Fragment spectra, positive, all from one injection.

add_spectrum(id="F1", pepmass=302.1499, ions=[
    (70.0644, 3),
    (114.0545, 10, "C5H8NO2+"),
    (116.0707, 8, "C5H10NO2+"),
    (125.0706, 8, "C6H9N2O+"),
    (129.1008, 5),
    (130.0636, 16),
    (132.0809, 38, "C9H10N+"),
    (133.0835, 3),
    (142.0655, 9, "C10H8N+"),
    (144.0816, 9),
    (159.0908, 100, "C10H11N2+"),
    (160.0913, 7),
    (170.0601, 12, "C11H8NO+"),
    (171.0718, 3)
])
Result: [M+H]+ of C16H19N3O3; probably trp-pro, NC(Cc1c[nH]c2ccccc12)C(=O)N1CCCC1C(=O)O or a near isomer. Likely class: Carboxylic acids and derivatives. Retention 168 s.
Candidates for C16H19N3O3 [M+H]+, with the chance of each: trp-pro, NC(Cc1c[nH]c2ccccc12)C(=O)N1CCCC1C(=O)O (0.85) | not listed (0.15)

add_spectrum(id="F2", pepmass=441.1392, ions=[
    (86.0971, 2),
    (145.0280, 20, "C9H5O2+"),
    (146.0302, 2),
    (149.0588, 3),
    (173.0924, 3),
    (177.0542, 100, "C10H9O3+"),
    (178.0596, 12)
])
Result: Ion formula probably C20H25O11+. Retention 170 s.
Candidates for C20H26O12 [M+H-H2O]+, with the chance of each: COc1cc(C=CC(=O)OC2C(OCC3OC(O)C(O)C3O)OC(CO)C2O)ccc1O (0.07) | COc1cc(C=CC(=O)OC2C(OCC(O)C(O)C(O)C=O)OC(CO)C2O)ccc1O (0.05) | COc1cc(C=CC(=O)OCC2OC(OC3C(O)COC(O)C3O)C(O)C2O)ccc1O (0.04) | COc1cc(C=CC(=O)OCC2OC(O)C(OC3OCC(O)C(O)C3O)C2O)ccc1O (0.04) | 2'-(E)-Feruloyl-3-(arabinosylxylose), COc1cc(C=CC(=O)OC2C(OC3C(O)COC(O)C3O)OC(CO)C2O)ccc1O (0.03) | not listed (0.77)

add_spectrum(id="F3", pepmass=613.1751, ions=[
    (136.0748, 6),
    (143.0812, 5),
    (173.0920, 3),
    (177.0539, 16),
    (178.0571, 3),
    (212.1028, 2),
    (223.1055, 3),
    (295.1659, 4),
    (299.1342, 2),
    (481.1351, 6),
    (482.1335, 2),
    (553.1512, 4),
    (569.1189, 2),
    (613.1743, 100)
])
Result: Losses from the precursor: C2H4O2 to 553.1512. By mass alone: 173.0920 C7H13N2O3+, 143.0812 C6H11N2O2+. Ranked ion formulas (unconfirmed): C21H26FN10O11+ (92% of fragment height); C27H24F3N8O6+ (92% of fragment height); C30H23F2N8O5+ (92% of fragment height). Retention 172 s.

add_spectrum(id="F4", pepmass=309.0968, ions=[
    (89.0390, 3),
    (103.0541, 2),
    (115.0382, 3),
    (117.0338, 14, "C8H5O+"),
    (120.0791, 3),
    (132.9638, 2),
    (145.0274, 72, "C9H5O2+"),
    (146.0317, 6),
    (149.0597, 12, "C9H9O2+"),
    (177.0543, 100, "C10H9O3+"),
    (178.0560, 7),
    (179.0610, 3)
])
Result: C15H17O7+; most likely C15H16O7 as [M+H]+. No structure assigned. Likely class: Cinnamic acids and derivatives. Retention 173 s.

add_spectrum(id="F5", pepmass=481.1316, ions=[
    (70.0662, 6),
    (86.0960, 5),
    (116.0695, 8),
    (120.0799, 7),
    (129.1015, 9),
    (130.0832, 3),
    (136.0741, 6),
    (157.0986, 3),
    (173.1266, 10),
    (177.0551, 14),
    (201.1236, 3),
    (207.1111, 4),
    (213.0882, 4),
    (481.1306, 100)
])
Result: By mass alone: 120.0799 C8H10N+, 86.0960 C5H12N+. Commonly read as 120.0799 (phenylalanine immonium), 86.0960 (leucine or isoleucine immonium), though other structures fit. Retention 176 s.

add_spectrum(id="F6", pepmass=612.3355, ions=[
    (116.0712, 18, "C5H10NO2+"),
    (129.1044, 14),
    (136.0799, 15),
    (143.0798, 16),
    (171.0766, 83, "C7H11N2O3+"),
    (173.0913, 61, "C7H13N2O3+"),
    (177.0552, 29, "C10H9O3+"),
    (242.1503, 45, "C11H20N3O3+"),
    (270.1454, 57),
    (299.1726, 20),
    (327.1677, 32),
    (440.2493, 17, "C20H34N5O6+"),
    (442.2296, 100, "C19H32N5O7+"),
    (443.2334, 31)
])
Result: Ion formula probably C27H46N7O9+. Retention 178 s.

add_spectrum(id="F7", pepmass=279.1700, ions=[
    (77.0404, 2),
    (84.0800, 3),
    (86.0960, 41, "C5H12N+"),
    (103.0530, 9),
    (120.0805, 100, "C8H10N+"),
    (121.0851, 8),
    (132.0805, 3),
    (162.0736, 2),
    (166.0863, 17, "C9H12NO2+"),
    (167.0951, 2),
    (180.1012, 2)
])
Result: Tentatively H-Phe-Leu-OH, CC(C)CC(NC(=O)C(N)Cc1ccccc1)C(=O)O or a related isomer (C15H22N2O3, [M+H]+). Likely class: Carboxylic acids and derivatives. Retention 179 s.

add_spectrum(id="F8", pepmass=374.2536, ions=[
    (85.0276, 14, "C4H5O2+"),
    (93.0699, 15, "C7H9+"),
    (97.0664, 13),
    (107.0851, 10, "C8H11+"),
    (109.1011, 14, "C8H13+"),
    (127.1112, 21, "C8H15O+"),
    (135.1168, 67, "C10H15+"),
    (136.1191, 10),
    (144.1018, 21, "C7H14NO2+"),
    (153.1268, 37, "C10H17O+"),
    (171.1384, 12, "C10H19O2+"),
    (213.0756, 11),
    (297.1702, 15, "C16H25O5+"),
    (374.2532, 100, "C19H36NO6+ precursor")
])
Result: C19H36NO6+; most likely C19H35NO6 as [M+H]+. No structure assigned. Retention 230 s.
Candidates for C19H35NO6 [M+H]+, with the chance of each: CCCCCC(O)C1CCC(CC(=O)OC(CC(=O)[O-])C[N+](C)(C)C)O1 (in silico) (0.12) | not listed (0.88)

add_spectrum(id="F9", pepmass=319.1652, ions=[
    (106.0638, 5),
    (124.0761, 9, "C7H10NO+"),
    (134.0609, 18),
    (136.0751, 7, "C8H10NO+"),
    (148.0755, 100, "C9H10NO+"),
    (149.0820, 19),
    (166.0851, 58, "C9H12NO2+"),
    (167.0921, 8),
    (176.0719, 17),
    (177.0751, 9),
    (194.0809, 77, "C10H12NO3+"),
    (195.0829, 7),
    (229.1400, 10),
    (255.1540, 5)
])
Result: C17H23N2O4+; most likely C17H22N2O4 as [M+H]+. No structure assigned. Retention 234 s.

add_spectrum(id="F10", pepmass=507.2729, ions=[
    (85.0277, 23, "C4H5O2+"),
    (126.0215, 36, "C2H8NO3S+"),
    (137.0972, 20),
    (144.1032, 22),
    (175.1471, 25, "C13H19+"),
    (185.1346, 16, "C11H21S+"),
    (203.1437, 24),
    (221.1531, 47, "C14H21O2+"),
    (222.1577, 12),
    (346.1709, 11),
    (381.2748, 18, "C21H37N2O4+"),
    (382.2582, 100, "C21H36NO5+"),
    (383.2608, 21),
    (507.2741, 72, "C23H43N2O8S+ precursor")
])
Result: Ion formula probably C23H43N2O8S+. Retention 237 s.

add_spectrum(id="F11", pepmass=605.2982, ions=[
    (297.1241, 18, "C17H17N2O3+"),
    (299.1371, 10, "C17H19N2O3+"),
    (360.2051, 7, "C23H26N3O+"),
    (390.1807, 12, "C23H24N3O3+"),
    (391.1837, 5),
    (404.1994, 8),
    (462.2059, 17, "C31H28NO3+"),
    (463.2082, 28, "C26H29N3O5+•"),
    (464.2193, 100, "C31H30NO3+"),
    (465.2220, 29),
    (466.2124, 8),
    (480.2162, 13, "C31H30NO4+"),
    (481.2203, 12, "C28H33O7+"),
    (587.2896, 11)
])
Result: C33H41N4O7+; most likely C33H40N4O7 as [M+H]+. No structure assigned. Likely class: Tetrapyrroles and derivatives. Retention 244 s.

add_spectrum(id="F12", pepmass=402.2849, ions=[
    (85.0282, 36, "C4H5O2+"),
    (93.0709, 14),
    (95.0852, 12, "C7H11+"),
    (99.0810, 11, "C6H11O+"),
    (121.1016, 25, "C9H13+"),
    (135.1156, 16, "C10H15+"),
    (144.1033, 11),
    (163.1482, 15, "C12H19+"),
    (177.1649, 19),
    (197.1543, 22),
    (205.1581, 21, "C14H21O+"),
    (223.1693, 17, "C14H23O2+"),
    (400.2718, 16),
    (402.2846, 100, "C21H40NO6+ precursor")
])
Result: Ion formula probably C21H40NO6+. Retention 250 s.

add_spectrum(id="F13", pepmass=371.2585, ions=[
    (105.0694, 22, "C8H9+"),
    (107.0854, 23, "C8H11+"),
    (119.0848, 23, "C9H11+"),
    (133.1008, 32, "C10H13+"),
    (145.1006, 32, "C11H13+"),
    (147.1165, 44, "C11H15+"),
    (159.1161, 35, "C12H15+"),
    (161.1322, 34, "C12H17+"),
    (185.1316, 24, "C14H17+"),
    (211.1465, 30),
    (213.1637, 30, "C16H21+"),
    (247.1688, 30, "C16H23O2+"),
    (337.2524, 32),
    (355.2625, 100)
])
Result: The ion is C24H35O3+. Likely class: Steroids and steroid derivatives. Retention 254 s.

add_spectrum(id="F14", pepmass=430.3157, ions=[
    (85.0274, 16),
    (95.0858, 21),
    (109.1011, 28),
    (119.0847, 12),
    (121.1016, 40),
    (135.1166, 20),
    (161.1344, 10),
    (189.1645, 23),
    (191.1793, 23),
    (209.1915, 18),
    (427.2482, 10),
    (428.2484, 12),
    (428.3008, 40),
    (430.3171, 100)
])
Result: By mass alone: 135.1166 C10H15+, 121.1016 C9H13+, 119.0847 C9H11+, 109.1011 C8H13+, 95.0858 C7H11+. Retention 271 s.

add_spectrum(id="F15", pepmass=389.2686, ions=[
    (107.0851, 13, "C8H11+"),
    (119.0859, 12, "C9H11+"),
    (133.1010, 12, "C10H13+"),
    (145.1005, 14, "C11H13+"),
    (147.1162, 17, "C11H15+"),
    (159.1166, 16, "C12H15+"),
    (199.1484, 14, "C15H19+"),
    (211.1481, 14, "C16H19+"),
    (213.1640, 21, "C16H21+"),
    (319.2419, 13),
    (337.2514, 20),
    (353.2473, 17, "C24H33O2+"),
    (355.2633, 100),
    (356.2670, 18)
])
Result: The ion is C24H37O4+. Likely class: Steroids and steroid derivatives. Retention 271 s.

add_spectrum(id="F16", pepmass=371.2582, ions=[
    (107.0852, 45, "C8H11+"),
    (119.0850, 52, "C9H11+"),
    (133.1005, 54, "C10H13+"),
    (145.1003, 57, "C11H13+"),
    (147.1169, 70, "C11H15+"),
    (159.1163, 58, "C12H15+"),
    (185.1327, 43, "C14H17+"),
    (199.1483, 51, "C15H19+"),
    (211.1484, 45, "C16H19+"),
    (213.1633, 67, "C16H21+"),
    (247.1686, 81, "C16H23O2+"),
    (261.1851, 65, "C17H25O2+"),
    (353.2467, 51, "C24H33O2+"),
    (355.2620, 100)
])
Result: The ion is C24H35O3+. Likely class: Steroids and steroid derivatives. Retention 278 s.

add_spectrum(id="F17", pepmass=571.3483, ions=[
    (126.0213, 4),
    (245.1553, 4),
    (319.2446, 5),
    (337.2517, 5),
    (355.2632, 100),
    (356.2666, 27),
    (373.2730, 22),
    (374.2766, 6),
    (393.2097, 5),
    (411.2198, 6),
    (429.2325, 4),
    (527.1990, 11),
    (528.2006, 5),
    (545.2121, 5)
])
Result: The ion is C30H51O10+. Much of the strong signal is not assigned to this ion. Retention 282 s.

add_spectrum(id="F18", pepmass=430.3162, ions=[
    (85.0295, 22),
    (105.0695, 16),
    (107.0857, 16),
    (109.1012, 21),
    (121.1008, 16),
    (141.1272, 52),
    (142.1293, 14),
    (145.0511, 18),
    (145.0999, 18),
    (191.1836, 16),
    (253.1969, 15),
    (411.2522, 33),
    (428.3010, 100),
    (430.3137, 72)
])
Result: The ion is C23H44NO6+. A better scan would help confirm this. Retention 303 s.

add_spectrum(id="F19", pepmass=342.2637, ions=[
    (85.0281, 100, "C4H5O2+"),
    (86.0330, 6),
    (95.0837, 5),
    (135.1169, 4),
    (144.1000, 13),
    (157.0478, 7),
    (159.1171, 3),
    (163.1454, 3),
    (181.1614, 4),
    (199.1730, 4),
    (253.1950, 9, "C19H25+"),
    (283.1902, 11, "C16H27O4+"),
    (284.1945, 4),
    (342.2615, 25, "C19H36NO4+ precursor")
])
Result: The ion is C19H36NO4+. Likely class: Fatty Acyls. A better scan would help confirm this. Retention 307 s.

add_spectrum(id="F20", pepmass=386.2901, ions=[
    (67.0540, 6, "C5H7+"),
    (81.0701, 18, "C6H9+"),
    (83.0856, 13, "C6H11+"),
    (85.0283, 9, "C4H5O2+"),
    (95.0853, 84, "C7H11+"),
    (96.0884, 6),
    (97.1007, 9, "C7H13+"),
    (109.1009, 76, "C8H13+"),
    (110.1044, 6),
    (123.1164, 20, "C9H15+"),
    (144.1017, 22, "C7H14NO2+"),
    (165.1639, 35, "C12H21+"),
    (183.1741, 40, "C12H23O+"),
    (386.2899, 100, "C21H40NO5+ precursor")
])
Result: C21H40NO5+; most likely C21H39NO5 as [M+H]+. No structure assigned. Retention 318 s.

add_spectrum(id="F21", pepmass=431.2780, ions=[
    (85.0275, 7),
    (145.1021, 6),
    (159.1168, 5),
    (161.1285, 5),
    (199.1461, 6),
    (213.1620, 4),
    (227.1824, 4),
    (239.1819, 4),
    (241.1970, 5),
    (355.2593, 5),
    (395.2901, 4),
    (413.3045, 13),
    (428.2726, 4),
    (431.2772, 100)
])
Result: Ion formula probably C26H39O5+. Retention 318 s.

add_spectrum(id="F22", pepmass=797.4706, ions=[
    (109.1021, 14),
    (141.0185, 50, "C6H5O4+"),
    (149.1305, 20),
    (163.0592, 20, "C6H11O5+"),
    (163.1480, 19, "C12H19+"),
    (189.1629, 15, "C14H21+"),
    (203.1785, 36, "C15H23+"),
    (207.1748, 15, "C14H23O+"),
    (217.1975, 23),
    (355.2614, 23, "C24H35O2+"),
    (423.3636, 100),
    (424.3666, 35),
    (441.3712, 86, "C30H49O2+"),
    (442.3759, 13)
])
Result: The ion is C42H69O14+. Likely class: Prenol lipids. Retention 324 s.

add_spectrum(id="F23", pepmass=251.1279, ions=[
    (121.0273, 10, "C7H5O2+"),
    (135.0430, 35, "C8H7O2+"),
    (136.0475, 4),
    (139.0386, 39, "C7H7O3+"),
    (145.1016, 3),
    (153.0546, 57, "C8H9O3+"),
    (154.0587, 6),
    (209.1169, 100, "C12H17O3+"),
    (210.1213, 10),
    (224.1240, 2)
])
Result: C14H19O4+; most likely C14H18O4 as [M+H]+. No structure assigned. Retention 326 s.

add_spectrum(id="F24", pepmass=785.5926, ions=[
    (147.1151, 6),
    (195.1355, 5),
    (249.1857, 6),
    (261.1898, 6),
    (339.2658, 14),
    (355.2670, 15),
    (356.2704, 6),
    (357.2791, 100, "C24H37O2+"),
    (358.2816, 38),
    (373.2663, 7),
    (374.2794, 6),
    (375.2849, 8),
    (391.2847, 14, "C24H39O4+"),
    (392.2841, 6)
])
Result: The ion is C48H81O8+. A better scan would help confirm this. Retention 328 s.

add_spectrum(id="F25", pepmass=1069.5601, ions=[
    (127.0389, 8, "C6H7O3+"),
    (145.0491, 30, "C6H9O4+"),
    (147.0655, 7, "C6H11O4+"),
    (203.1786, 7, "C15H23+"),
    (217.1951, 9, "C16H25+"),
    (365.3204, 6, "C27H41+"),
    (405.3522, 22, "C30H45+"),
    (406.3561, 8),
    (423.3627, 100, "C30H47O+"),
    (424.3665, 33),
    (425.3686, 6),
    (567.4038, 12),
    (581.3854, 7),
    (599.3936, 8, "C36H55O7+")
])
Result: [M+H]+ of C54H84O21; probably Soyasaponin bg, CC1=C(O)C(=O)CC(OC2CC(C)(C)CC3C4=CCC5C6(C)CCC(OC7OC(C(=O)O)C(O)C(O)C7OC7OC(CO)C(O)C(O)C7OC7OC(C)C(O)C(O)C7O)C(C)(CO)C6CCC5(C)C4(C)CCC23C)O1 or a near isomer. Retention 334 s.
Candidates for C54H84O21 [M+H]+, with the chance of each: Soyasaponin bg, CC1=C(O)C(=O)CC(OC2CC(C)(C)CC3C4=CCC5C6(C)CCC(OC7OC(C(=O)O)C(O)C(O)C7OC7OC(CO)C(O)C(O)C7OC7OC(C)C(O)C(O)C7O)C(C)(CO)C6CCC5(C)C4(C)CCC23C)O1 (0.72) | not listed (0.28)

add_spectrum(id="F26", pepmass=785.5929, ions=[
    (309.2580, 54, "C23H33+"),
    (310.2615, 18),
    (337.2526, 18, "C24H33O+"),
    (338.2554, 6),
    (339.2670, 7, "C24H35O+"),
    (355.2632, 80, "C24H35O2+"),
    (356.2666, 32),
    (357.2784, 43, "C24H37O2+"),
    (358.2822, 13),
    (373.2740, 100, "C24H37O3+"),
    (374.2771, 42),
    (375.2826, 9),
    (391.2839, 42, "C24H39O4+"),
    (392.2868, 19)
])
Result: Ion formula probably C48H81O8+. Retention 337 s.

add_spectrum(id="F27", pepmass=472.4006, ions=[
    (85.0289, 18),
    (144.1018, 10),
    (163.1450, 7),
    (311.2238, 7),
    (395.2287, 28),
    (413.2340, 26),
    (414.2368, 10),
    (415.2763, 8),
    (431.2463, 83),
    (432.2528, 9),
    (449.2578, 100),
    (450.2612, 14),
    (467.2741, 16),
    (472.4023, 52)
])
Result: By mass alone: 144.1018 C7H14NO2+, 85.0289 C4H5O2+. Retention 354 s.

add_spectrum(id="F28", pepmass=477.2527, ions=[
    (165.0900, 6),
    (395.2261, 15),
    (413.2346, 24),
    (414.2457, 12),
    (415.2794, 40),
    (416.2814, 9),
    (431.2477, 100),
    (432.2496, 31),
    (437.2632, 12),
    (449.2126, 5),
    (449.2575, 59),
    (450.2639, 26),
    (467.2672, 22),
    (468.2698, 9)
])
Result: Losses from the precursor: CO to 449.2575, CH2O2 to 431.2477, CH2O2 + H2O to 413.2346. Retention 356 s.

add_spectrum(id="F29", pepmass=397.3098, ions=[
    (95.0852, 34, "C7H11+"),
    (105.0701, 26, "C8H9+"),
    (107.0848, 29, "C8H11+"),
    (109.1001, 21, "C8H13+"),
    (119.0863, 38, "C9H11+"),
    (133.1023, 21),
    (145.0998, 26),
    (147.1171, 29, "C11H15+"),
    (159.1159, 33, "C12H15+"),
    (161.1348, 30),
    (171.1153, 25),
    (199.1479, 21, "C15H19+"),
    (213.1647, 46),
    (397.3091, 100, "C27H41O2+ precursor")
])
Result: The ion is C27H41O2+. Retention 365 s.

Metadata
Organism or sample type: Acinonyx jubatus
MS platform: maXis
This injection: extract: 50% methanol; material: feces; treatment: beef-only diet; method: C18 UHPLC, maXis Q-TOF, positive mode
Data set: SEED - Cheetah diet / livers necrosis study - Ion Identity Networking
